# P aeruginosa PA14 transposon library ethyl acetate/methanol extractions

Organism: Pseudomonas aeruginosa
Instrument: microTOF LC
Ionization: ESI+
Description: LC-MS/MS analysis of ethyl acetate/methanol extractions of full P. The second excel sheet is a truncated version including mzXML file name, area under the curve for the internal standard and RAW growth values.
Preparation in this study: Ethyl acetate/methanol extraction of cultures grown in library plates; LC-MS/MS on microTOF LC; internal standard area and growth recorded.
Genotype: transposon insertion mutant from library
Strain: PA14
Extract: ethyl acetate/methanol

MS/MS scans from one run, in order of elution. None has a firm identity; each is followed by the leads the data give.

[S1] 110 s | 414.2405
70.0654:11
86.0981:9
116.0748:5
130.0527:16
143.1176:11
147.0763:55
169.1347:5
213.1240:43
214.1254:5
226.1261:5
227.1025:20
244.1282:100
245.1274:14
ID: Ion C18H32N5O6+, likely [M+H]+ of C18H31N5O6; structure open. A better scan would help confirm this.
Peak assignments: 70.0654 C4H8N+; 86.0981 C5H12N+; 143.1176 C7H15N2O+; 147.0763 C5H11N2O3+; 169.1347 C9H17N2O+; 213.1240 C10H17N2O3+; 226.1261 C8H20NO6+; 227.1025 C10H15N2O4+; 244.1282 C10H18N3O4+

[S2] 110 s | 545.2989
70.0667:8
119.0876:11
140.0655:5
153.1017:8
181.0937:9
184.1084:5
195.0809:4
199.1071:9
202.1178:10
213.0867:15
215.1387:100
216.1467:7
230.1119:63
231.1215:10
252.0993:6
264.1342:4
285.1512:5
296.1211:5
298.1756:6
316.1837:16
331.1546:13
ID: Ion C23H41N6O9+, likely [M+H]+ of C23H40N6O9; structure open. A better scan would help confirm this.
Peak assignments: 70.0667 C4H8N+; 153.1017 C8H13N2O+; 181.0937 C4H13N4O4+; 184.1084 C8H14N3O2+; 195.0809 C14H11O+; 199.1071 C9H15N2O3+; 202.1178 C8H16N3O3+; 215.1387 C10H19N2O3+; 216.1467 C8H18N5O2+; 264.1342 C13H18N3O3+; 331.1546 C8H23N6O8+

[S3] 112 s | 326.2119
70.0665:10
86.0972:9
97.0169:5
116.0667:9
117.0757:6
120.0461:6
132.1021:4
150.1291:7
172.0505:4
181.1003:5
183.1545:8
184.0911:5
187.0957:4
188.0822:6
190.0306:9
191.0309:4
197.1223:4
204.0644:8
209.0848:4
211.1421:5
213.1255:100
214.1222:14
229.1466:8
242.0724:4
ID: Ion formula probably C16H28N3O4+. A better scan would help confirm this.
Peak assignments: 70.0665 C4H8N+; 86.0972 C5H12N+; 120.0461 C7H6NO+; 132.1021 C6H14NO2+; 150.1291 C10H16N+; 172.0505 C9H6N3O+; 181.1003 C14H13+; 187.0957 C9H15O4+; 211.1421 C11H19N2O2+; 214.1222 C14H16NO+
Chance of each structure for C16H27N3O4 [M+H]+: Ile-Pro-Pro, CCC(C)C(N)C(=O)N1CCCC1C(=O)N1CCCC1C(=O)O, p=21%; Leu-Pro-Pro, CC(C)CC(N)C(=O)N1CCCC1C(=O)N1CCCC1C(=O)O, p=20%; other, p=59%

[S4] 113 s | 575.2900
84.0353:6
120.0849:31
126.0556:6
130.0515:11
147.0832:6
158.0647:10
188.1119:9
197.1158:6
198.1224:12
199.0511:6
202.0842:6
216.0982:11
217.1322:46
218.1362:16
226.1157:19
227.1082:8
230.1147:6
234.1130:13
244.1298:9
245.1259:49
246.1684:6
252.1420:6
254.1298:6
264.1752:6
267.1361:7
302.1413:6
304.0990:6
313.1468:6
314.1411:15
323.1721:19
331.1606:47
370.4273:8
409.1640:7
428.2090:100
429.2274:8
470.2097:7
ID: Ion formula probably C27H39N6O8+. A better scan would help confirm this.
Peak assignments: 126.0556 C6H8NO2+; 130.0515 C5H8NO3+; 188.1119 C6H14N5O2+; 199.0511 C11H7N2O2+; 216.0982 C8H14N3O4+; 226.1157 C5H16N5O5+; 230.1147 C9H16N3O4+; 234.1130 C13H16NO3+; 244.1298 C10H18N3O4+; 252.1420 C10H22NO6+; 254.1298 C15H16N3O+; 264.1752 C19H22N+
Chance of each structure for C27H38N6O8 [M+H]+: NC(=O)CCC(NC(=O)C1CCCN1C(=O)C1CCCN1C(=O)C(N)Cc1ccccc1)C(=O)NC(CO)C(=O)O, p=48%; other, p=52%

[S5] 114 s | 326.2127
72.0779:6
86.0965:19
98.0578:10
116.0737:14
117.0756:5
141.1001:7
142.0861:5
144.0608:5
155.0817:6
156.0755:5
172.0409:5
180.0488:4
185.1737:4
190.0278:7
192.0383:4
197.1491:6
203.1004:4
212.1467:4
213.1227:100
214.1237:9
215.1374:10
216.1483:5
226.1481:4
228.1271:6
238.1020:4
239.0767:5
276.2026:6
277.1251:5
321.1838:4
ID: Ion formula probably C21H28NO2+. A better scan would help confirm this. Some main peaks are unassigned, so the spectrum may be mixed.

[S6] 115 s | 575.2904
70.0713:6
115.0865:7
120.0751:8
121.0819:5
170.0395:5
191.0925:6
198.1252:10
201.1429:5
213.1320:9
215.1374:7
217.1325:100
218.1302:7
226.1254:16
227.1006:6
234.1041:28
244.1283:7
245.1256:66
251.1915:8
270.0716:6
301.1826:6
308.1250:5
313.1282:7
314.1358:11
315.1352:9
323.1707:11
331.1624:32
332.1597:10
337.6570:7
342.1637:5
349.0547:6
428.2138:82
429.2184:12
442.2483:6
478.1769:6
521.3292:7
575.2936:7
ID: Ion formula probably C27H39N6O8+. A better scan would help confirm this.
Peak assignments: 115.0865 C5H11N2O+; 217.1325 C13H17N2O+; 234.1041 C15H12N3+; 244.1283 C10H18N3O4+; 270.0716 C10H12N3O6+; 349.0547 C12H9N6O7+
Chance of each structure for C27H38N6O8 [M+H]+: NC(=O)CCC(NC(=O)C1CCCN1C(=O)C1CCCN1C(=O)C(N)Cc1ccccc1)C(=O)NC(CO)C(=O)O, p=41%; other, p=59%

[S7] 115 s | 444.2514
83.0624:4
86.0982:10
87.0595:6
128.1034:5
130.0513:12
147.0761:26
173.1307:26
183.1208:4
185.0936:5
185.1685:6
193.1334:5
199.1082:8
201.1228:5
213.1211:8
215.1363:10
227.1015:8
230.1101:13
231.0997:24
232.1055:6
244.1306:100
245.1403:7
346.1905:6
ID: Ion C19H34N5O7+, likely [M+H]+ of C19H33N5O7; structure open. A better scan would help confirm this.
Peak assignments: 86.0982 C5H12N+; 130.0513 C5H8NO3+; 147.0761 C5H11N2O3+; 173.1307 C13H17+; 185.0936 C8H13N2O3+; 193.1334 C11H17N2O+; 199.1082 C9H15N2O3+; 201.1228 C9H17N2O3+; 227.1015 C10H15N2O4+; 245.1403 C12H21O5+; 346.1905 C17H24N5O3+ loss of C2H10O4
Chance of each structure for C19H33N5O7 [M+H]+: CC(C)C(NC(=O)C(N)C(C)O)C(=O)N1CCCC1C(=O)NC(CCC(N)=O)C(=O)O (in silico), p=6%; CCC(C)C(NC(=O)C(N)CO)C(=O)N1CCCC1C(=O)NC(CCC(N)=O)C(=O)O (in silico), p=4%; other, p=90%

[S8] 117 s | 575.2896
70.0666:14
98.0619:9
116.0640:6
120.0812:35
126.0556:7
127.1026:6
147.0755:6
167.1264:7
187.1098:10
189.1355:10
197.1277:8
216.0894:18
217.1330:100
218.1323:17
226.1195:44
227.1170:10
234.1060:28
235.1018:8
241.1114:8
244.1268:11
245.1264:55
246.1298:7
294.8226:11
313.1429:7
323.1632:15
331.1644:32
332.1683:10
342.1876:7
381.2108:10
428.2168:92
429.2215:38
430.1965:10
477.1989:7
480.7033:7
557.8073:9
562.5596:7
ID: Ion formula probably C27H39N6O8+. A better scan would help confirm this.
Peak assignments: 70.0666 C4H8N+; 98.0619 C5H8NO+; 120.0812 C8H10N+; 126.0556 C6H8NO2+; 147.0755 C5H11N2O3+; 189.1355 C7H17N4O2+; 197.1277 C10H17N2O2+; 217.1330 C13H17N2O+; 226.1195 C10H16N3O3+; 227.1170 C14H15N2O+; 234.1060 C8H16N3O5+; 235.1018 C7H15N4O5+; 241.1114 C6H17N4O6+; 477.1989 C22H29N4O8+ loss of C5H10N2
Chance of each structure for C27H38N6O8 [M+H]+: NC(=O)CCC(NC(=O)C1CCCN1C(=O)C1CCCN1C(=O)C(N)Cc1ccccc1)C(=O)NC(CO)C(=O)O, p=48%; other, p=52%

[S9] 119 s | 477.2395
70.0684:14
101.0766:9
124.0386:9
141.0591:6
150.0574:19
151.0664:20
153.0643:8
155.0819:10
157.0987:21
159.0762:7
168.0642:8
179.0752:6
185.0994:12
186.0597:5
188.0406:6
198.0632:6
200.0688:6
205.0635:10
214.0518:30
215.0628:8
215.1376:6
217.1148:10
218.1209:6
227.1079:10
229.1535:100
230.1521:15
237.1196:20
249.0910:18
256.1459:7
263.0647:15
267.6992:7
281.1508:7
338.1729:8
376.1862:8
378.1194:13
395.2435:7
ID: Ion C20H37N4O7S+, likely [M+H]+ of C20H36N4O7S; structure open. Class: Polypeptides. A better scan would help confirm this.
Peak assignments: 124.0386 C6H6NO2+; 150.0574 C5H12NO2S+; 153.0643 C7H9N2O2+; 155.0819 C7H11N2O2+; 157.0987 C7H13N2O2+; 159.0762 C6H11N2O3+; 179.0752 C7H15O3S+; 185.0994 C10H17OS+; 215.1376 C10H19N2O3+; 218.1209 C10H20NO2S+; 229.1535 C11H21N2O3+; 237.1196 C7H17N4O5+
Chance of each structure for C20H36N4O7S [M+H]+: CCC(C)C(NC(=O)C1CCCN1C(=O)C(CCS(C)=O)NC(=O)C(N)C(C)O)C(=O)O (in silico), p=7%; CC(C)CC(NC(=O)C1CCCN1C(=O)C(CCS(C)=O)NC(=O)C(N)C(C)O)C(=O)O (in silico), p=3%; other, p=90%

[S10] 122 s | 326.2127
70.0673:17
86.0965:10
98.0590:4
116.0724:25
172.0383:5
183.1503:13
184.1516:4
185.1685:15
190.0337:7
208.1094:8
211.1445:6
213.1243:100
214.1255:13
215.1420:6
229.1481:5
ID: Tentatively Ile-Pro-Pro, CCC(C)C(N)C(=O)N1CCCC1C(=O)N1CCCC1C(=O)O or a related isomer (C16H27N3O4, [M+H]+). Class: Polypeptides.
Peak assignments: 86.0965 C5H12N+; 98.0590 C5H8NO+; 116.0724 C5H10NO2+; 172.0383 C10H6NO2+; 183.1503 C10H19N2O+; 211.1445 C11H19N2O2+; 213.1243 C10H17N2O3+; 215.1420 C15H19O+
Chance of each structure for C16H27N3O4 [M+H]+: Ile-Pro-Pro, CCC(C)C(N)C(=O)N1CCCC1C(=O)N1CCCC1C(=O)O, p=32%; Leu-Pro-Pro, CC(C)CC(N)C(=O)N1CCCC1C(=O)N1CCCC1C(=O)O, p=26%; other, p=42%

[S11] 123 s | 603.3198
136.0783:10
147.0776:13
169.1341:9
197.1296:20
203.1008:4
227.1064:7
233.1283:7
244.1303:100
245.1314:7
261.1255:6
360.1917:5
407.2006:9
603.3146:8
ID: Likely CC(C)C(N)C(=O)N1CCCC1C(=O)NC(Cc1ccc(O)cc1)C(=O)N1CCCC1C(=O)NC(CCC(N)=O)C(=O)O or a close isomer (C29H42N6O8, [M+H]+). Class: Polypeptides.
Peak assignments: 147.0776 C5H11N2O3+; 169.1341 C9H17N2O+; 197.1296 C10H17N2O2+; 233.1283 C13H17N2O2+; 603.3146 C29H43N6O8+ precursor
Chance of each structure for C29H42N6O8 [M+H]+: CC(C)C(N)C(=O)N1CCCC1C(=O)NC(Cc1ccc(O)cc1)C(=O)N1CCCC1C(=O)NC(CCC(N)=O)C(=O)O, p=75%; other, p=25%

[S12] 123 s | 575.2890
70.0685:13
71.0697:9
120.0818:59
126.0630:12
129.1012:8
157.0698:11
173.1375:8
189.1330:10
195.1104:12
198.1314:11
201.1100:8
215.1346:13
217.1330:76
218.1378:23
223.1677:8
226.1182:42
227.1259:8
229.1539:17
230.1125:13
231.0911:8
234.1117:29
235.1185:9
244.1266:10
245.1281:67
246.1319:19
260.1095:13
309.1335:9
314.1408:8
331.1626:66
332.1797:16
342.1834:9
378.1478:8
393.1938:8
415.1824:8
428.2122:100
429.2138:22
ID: Tentatively NC(=O)CCC(NC(=O)C1CCCN1C(=O)C1CCCN1C(=O)C(N)Cc1ccccc1)C(=O)NC(CO)C(=O)O or a related isomer (C27H38N6O8, [M+H]+). Class: Polypeptides. A better scan would help confirm this.
Peak assignments: 120.0818 C8H10N+; 129.1012 C6H13N2O+; 189.1330 C7H17N4O2+; 217.1330 C13H17N2O+; 226.1182 C10H16N3O3+; 229.1539 C11H21N2O3+; 230.1125 C9H16N3O4+; 234.1117 C13H16NO3+; 245.1281 C14H17N2O2+
Chance of each structure for C27H38N6O8 [M+H]+: NC(=O)CCC(NC(=O)C1CCCN1C(=O)C1CCCN1C(=O)C(N)Cc1ccccc1)C(=O)NC(CO)C(=O)O, p=65%; other, p=35%

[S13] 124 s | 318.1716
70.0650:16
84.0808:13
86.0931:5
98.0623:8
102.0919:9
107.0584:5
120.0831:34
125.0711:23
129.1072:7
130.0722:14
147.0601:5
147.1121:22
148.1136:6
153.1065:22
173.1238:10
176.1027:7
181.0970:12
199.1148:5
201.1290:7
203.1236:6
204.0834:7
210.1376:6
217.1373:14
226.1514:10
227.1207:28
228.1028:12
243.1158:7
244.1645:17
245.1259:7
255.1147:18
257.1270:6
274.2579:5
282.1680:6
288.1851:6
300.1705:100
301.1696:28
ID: Ion formula probably C18H24NO4+. A better scan would help confirm this. Some main peaks are unassigned, so the spectrum may be mixed.

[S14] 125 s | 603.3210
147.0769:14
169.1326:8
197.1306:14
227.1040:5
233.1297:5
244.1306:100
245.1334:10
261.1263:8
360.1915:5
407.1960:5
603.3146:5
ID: Likely CC(C)C(N)C(=O)N1CCCC1C(=O)NC(Cc1ccc(O)cc1)C(=O)N1CCCC1C(=O)NC(CCC(N)=O)C(=O)O or a close isomer (C29H42N6O8, [M+H]+). Class: Polypeptides.
Peak assignments: 147.0769 C5H11N2O3+; 169.1326 C9H17N2O+; 603.3146 C29H43N6O8+ precursor
Chance of each structure for C29H42N6O8 [M+H]+: CC(C)C(N)C(=O)N1CCCC1C(=O)NC(Cc1ccc(O)cc1)C(=O)N1CCCC1C(=O)NC(CCC(N)=O)C(=O)O, p=78%; other, p=22%

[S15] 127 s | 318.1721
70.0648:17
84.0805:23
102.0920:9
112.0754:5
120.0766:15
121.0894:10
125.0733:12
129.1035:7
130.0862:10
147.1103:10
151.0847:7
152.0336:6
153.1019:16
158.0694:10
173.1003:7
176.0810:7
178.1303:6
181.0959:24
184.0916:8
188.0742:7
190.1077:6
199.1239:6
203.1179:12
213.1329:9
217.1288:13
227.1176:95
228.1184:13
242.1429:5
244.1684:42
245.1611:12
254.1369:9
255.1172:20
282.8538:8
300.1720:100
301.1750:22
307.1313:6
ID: Ion formula probably C18H24NO4+. A better scan would help confirm this. Some main peaks are unassigned, so the spectrum may be mixed.

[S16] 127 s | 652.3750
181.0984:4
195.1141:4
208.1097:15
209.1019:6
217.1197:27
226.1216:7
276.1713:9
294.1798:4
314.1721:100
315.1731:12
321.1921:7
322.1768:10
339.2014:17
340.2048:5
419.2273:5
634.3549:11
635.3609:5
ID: Ion C30H50N7O9+, likely [M+H]+ of C30H49N7O9; structure open. Class: Polypeptides.
Peak assignments: 181.0984 C9H13N2O2+; 195.1141 C10H15N2O2+; 226.1216 C15H16NO+; 634.3549 C30H48N7O8+ loss of H2O
Chance of each structure for C30H49N7O9 [M+H]+: CC(C)CC(NC(=O)C1CCCN1C(=O)C(N)CCC(N)=O)C(=O)N1CCCC1C(=O)N1CCCC1C(=O)NC(C(=O)O)C(C)O (in silico), p=13%; other, p=87%
